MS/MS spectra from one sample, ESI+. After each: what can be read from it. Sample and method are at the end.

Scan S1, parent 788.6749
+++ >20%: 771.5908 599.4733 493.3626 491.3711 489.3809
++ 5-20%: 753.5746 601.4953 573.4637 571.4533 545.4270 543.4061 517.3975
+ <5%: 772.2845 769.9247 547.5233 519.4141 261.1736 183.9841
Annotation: Tentative composition C49H90NO6+. A better scan would help confirm this. Much of the strong signal is not assigned to this ion. It comes off at 25.5 min.

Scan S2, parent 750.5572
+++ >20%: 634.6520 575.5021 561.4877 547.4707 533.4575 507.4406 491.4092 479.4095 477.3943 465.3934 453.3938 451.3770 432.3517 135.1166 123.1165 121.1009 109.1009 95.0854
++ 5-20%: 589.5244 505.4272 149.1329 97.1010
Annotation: Low-mass fragments fit 149.1329 C11H17+, 135.1166 C10H15+, 123.1165 C9H15+, 121.1009 C9H13+, 109.1009 C8H13+, 97.1010 C7H13+, 95.0854 C7H11+. Formula: undetermined. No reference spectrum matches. It comes off at 25.6 min.

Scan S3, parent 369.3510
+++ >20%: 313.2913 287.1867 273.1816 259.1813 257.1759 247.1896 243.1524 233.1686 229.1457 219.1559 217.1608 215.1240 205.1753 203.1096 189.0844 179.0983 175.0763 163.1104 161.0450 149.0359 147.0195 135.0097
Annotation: Ion formula C27H45+; adduct and structure open. A better scan would help confirm this. Much of the strong signal is not assigned to this ion. It comes off at 25.7 min.

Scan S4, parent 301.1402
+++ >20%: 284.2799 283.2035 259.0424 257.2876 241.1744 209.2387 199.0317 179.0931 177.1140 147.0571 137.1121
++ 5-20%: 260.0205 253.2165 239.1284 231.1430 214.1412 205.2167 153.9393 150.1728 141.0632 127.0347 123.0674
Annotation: Tentative composition C16H22NaO4+. A better scan would help confirm this. Much of the strong signal is not assigned to this ion. It comes off at 25.7 min.

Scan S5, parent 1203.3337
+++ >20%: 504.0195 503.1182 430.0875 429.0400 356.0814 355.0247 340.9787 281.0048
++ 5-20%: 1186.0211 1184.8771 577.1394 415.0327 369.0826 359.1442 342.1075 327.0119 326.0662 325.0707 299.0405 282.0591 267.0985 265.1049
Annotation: Likely siloxane background ion. A better scan would help confirm this. It comes off at 25.8 min.

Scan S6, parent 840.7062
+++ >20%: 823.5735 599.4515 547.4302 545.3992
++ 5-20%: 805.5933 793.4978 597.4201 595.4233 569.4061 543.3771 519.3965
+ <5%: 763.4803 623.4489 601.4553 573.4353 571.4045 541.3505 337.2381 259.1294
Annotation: Tentative composition C53H94NO6+. Much of the strong signal is not assigned to this ion. It comes off at 25.8 min.

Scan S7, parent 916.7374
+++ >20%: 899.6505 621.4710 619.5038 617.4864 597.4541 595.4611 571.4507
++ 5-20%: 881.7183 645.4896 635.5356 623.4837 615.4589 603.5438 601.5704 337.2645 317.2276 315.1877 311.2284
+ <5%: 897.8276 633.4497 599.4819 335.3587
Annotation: Tentative composition C59H98NO6+. It comes off at 25.9 min.

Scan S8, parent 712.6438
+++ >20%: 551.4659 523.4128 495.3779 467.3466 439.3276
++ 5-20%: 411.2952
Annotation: Ion formula C43H86NO6+; adduct and structure open. A better scan would help confirm this. Much of the strong signal is not assigned to this ion. It comes off at 25.9 min.

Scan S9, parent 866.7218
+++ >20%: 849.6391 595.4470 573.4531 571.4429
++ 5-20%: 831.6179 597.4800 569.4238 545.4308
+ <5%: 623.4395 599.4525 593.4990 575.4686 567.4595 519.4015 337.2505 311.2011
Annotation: Ion formula C55H96NO6+; adduct and structure open. A better scan would help confirm this. Much of the strong signal is not assigned to this ion. It comes off at 25.9 min.

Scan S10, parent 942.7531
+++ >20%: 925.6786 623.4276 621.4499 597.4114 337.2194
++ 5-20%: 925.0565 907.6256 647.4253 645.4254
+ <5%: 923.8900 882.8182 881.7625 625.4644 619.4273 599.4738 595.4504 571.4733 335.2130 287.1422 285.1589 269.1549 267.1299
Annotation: Tentative composition C61H100NO6+. It comes off at 26.0 min.

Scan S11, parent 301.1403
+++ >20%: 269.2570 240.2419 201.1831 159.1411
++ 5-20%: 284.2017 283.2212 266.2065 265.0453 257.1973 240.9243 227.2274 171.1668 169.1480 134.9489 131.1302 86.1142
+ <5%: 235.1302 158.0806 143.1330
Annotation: Tentative composition C16H22NaO4+. A better scan would help confirm this. It comes off at 26.1 min.

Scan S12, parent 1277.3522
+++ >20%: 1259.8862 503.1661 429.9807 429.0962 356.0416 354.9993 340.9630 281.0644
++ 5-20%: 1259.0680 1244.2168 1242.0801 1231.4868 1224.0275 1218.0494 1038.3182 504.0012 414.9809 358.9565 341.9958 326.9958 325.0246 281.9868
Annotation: Likely siloxane background ion. A better scan would help confirm this. It comes off at 26.1 min.

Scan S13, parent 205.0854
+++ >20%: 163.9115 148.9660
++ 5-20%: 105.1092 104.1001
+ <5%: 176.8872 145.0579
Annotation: Tentative composition C12H13O3+. Much of the strong signal is not assigned to this ion. It comes off at 26.1 min.

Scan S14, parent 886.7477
+++ >20%: 575.5037 [C37H67O4+]
++ 5-20%: 868.6201 184.0733 [C9H12O4+•] 123.1166 [C9H15+] 109.1011 [C8H13+] 95.0853 [C7H11+]
+ <5%: 869.6155 603.5325 339.2883 [C21H39O3+] 313.2730 265.2518 263.2370 239.2372 149.1332 147.1174 137.1323 135.1168 133.1012 121.1010 111.1170 97.1011 93.0699
Annotation: C55H100NO7+; most likely C55H96O7 as [M+NH4]+. No structure assigned. Likely class: Glycerolipids. It comes off at 26.2 min.

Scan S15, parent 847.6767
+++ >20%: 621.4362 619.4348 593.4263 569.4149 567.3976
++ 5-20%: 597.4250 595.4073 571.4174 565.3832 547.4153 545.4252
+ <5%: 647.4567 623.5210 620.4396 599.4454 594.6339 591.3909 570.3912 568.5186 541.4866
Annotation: Ion formula C53H92NaO6+; adduct and structure open. A better scan would help confirm this. It comes off at 26.3 min.

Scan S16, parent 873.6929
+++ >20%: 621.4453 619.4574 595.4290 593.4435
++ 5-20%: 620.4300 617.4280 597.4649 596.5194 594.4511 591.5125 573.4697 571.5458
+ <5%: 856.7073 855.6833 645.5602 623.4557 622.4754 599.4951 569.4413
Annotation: Ion formula C55H94NaO6+; adduct and structure open. A better scan would help confirm this. It comes off at 26.3 min.

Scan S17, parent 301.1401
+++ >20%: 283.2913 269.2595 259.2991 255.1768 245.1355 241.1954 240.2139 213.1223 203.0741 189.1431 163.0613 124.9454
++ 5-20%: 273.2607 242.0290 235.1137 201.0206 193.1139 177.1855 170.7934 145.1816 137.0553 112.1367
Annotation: Tentative composition C16H22NaO4+. A better scan would help confirm this. Much of the strong signal is not assigned to this ion. It comes off at 26.5 min.

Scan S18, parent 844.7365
+++ >20%: 827.6378 573.4510 [C36H61O5+] 547.4582 [C34H61NO4+•]
++ 5-20%: 809.6296 601.4507 545.4828
+ <5%: 575.4534
Annotation: Tentative composition C53H98NO6+. A better scan would help confirm this. It comes off at 26.6 min.

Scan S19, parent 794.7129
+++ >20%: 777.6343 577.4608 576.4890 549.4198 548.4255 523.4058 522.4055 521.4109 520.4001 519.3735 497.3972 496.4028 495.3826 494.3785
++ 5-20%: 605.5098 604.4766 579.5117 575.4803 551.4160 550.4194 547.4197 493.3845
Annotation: Tentative composition C49H94NO6+. The selected precursor is its M+2 isotope peak. It comes off at 26.6 min.

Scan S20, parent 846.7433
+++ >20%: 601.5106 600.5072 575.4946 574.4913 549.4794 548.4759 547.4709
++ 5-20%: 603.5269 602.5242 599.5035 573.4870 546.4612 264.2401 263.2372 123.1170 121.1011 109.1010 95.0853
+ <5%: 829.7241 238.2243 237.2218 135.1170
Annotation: Ion formula C53H98NO6+; adduct and structure open. The selected precursor is its M+2 isotope peak. It comes off at 26.7 min.

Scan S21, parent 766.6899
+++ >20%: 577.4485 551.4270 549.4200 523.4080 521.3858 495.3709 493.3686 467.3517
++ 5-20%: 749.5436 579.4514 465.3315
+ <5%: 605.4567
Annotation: Tentative composition C47H92NO6+. A better scan would help confirm this. Much of the strong signal is not assigned to this ion. It comes off at 26.7 min.

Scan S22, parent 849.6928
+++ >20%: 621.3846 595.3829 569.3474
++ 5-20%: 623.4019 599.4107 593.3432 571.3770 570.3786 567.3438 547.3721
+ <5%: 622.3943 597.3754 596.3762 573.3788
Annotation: Ion formula C53H94NaO6+; adduct and structure open. A better scan would help confirm this. Much of the strong signal is not assigned to this ion. It comes off at 26.7 min.

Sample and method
Acquired on: LTQ Velos ETD
Run type: pooled QC
Method: LC-MS/MS lipidomics positive mode
Study: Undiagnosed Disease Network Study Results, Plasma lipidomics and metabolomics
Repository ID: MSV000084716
